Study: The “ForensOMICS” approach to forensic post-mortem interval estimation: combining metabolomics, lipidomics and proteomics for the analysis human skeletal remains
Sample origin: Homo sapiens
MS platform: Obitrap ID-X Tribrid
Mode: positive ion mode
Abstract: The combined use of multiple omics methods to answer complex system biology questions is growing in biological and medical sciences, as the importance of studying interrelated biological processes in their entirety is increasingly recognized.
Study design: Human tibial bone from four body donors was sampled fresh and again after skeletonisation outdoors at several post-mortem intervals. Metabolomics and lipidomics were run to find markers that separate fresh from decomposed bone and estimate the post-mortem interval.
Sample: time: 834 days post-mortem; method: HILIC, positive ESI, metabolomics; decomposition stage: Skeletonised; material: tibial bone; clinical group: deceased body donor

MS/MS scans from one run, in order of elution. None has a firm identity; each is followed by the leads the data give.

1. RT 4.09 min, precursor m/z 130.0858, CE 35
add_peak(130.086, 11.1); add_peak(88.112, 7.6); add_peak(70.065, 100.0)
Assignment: C6H12NO2+; most likely C6H11NO2 as [M+H]+. No structure assigned. Estimated probability 0.72.
Chance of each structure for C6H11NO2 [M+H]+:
  O=C(O)CC1CCCN1: 0.19
  Methyl D-prolinate, COC(=O)C1CCCN1: 0.06
  none of these: 0.75
Peak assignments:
  70.065: C4H8N+
  130.086: precursor

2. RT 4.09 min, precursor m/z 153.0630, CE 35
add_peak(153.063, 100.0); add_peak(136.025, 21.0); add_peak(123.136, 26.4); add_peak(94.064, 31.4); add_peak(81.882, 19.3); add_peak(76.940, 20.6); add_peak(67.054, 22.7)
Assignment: The ion is C5H10N2NaO2+. Another ion of the same compound would help confirm this.

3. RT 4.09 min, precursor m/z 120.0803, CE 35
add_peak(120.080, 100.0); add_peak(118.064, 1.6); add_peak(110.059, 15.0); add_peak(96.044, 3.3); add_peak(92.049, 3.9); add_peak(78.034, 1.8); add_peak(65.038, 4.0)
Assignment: The ion is C8H10N+.

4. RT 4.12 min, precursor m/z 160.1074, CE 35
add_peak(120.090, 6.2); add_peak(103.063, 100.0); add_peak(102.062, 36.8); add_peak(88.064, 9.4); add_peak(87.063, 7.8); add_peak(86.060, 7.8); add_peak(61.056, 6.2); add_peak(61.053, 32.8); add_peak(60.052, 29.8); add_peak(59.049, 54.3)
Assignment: C6H14N3O2+; most likely C6H13N3O2 as [M+H]+. No structure assigned.

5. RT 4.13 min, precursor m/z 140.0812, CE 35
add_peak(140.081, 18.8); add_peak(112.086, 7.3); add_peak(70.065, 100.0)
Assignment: C6H10N3O+; most likely C6H9N3O as [M+H]+. No structure assigned. Estimated probability 0.71.
Peak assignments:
  70.065: C4H8N+
  112.086: C5H10N3+
  140.081: precursor

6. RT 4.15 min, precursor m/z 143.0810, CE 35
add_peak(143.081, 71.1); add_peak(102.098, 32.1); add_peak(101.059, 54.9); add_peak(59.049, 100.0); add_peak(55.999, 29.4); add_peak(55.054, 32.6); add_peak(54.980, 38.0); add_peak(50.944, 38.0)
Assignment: C6H11N2O2+; most likely C6H10N2O2 as [M+H]+. No structure assigned. Estimated probability 0.70.
Peak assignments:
  55.054: C4H7+
  59.049: C3H7O+
  101.059: C5H9O2+
  143.081: precursor

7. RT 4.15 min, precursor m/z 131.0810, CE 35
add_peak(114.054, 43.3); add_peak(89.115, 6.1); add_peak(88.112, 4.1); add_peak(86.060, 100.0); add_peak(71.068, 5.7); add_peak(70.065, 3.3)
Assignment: C5H11N2O2+; most likely C5H10N2O2 as [M+H]+. No structure assigned. Estimated probability 0.85. The spectrum may be mixed.
Peak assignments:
  86.060: C4H8NO+
  114.054: C5H8NO2+

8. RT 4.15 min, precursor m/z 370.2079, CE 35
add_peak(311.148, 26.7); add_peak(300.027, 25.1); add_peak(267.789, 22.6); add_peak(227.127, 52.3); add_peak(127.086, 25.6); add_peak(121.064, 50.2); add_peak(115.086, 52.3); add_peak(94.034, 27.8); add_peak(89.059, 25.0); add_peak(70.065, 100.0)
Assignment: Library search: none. No confident formula. The spectrum may be mixed.
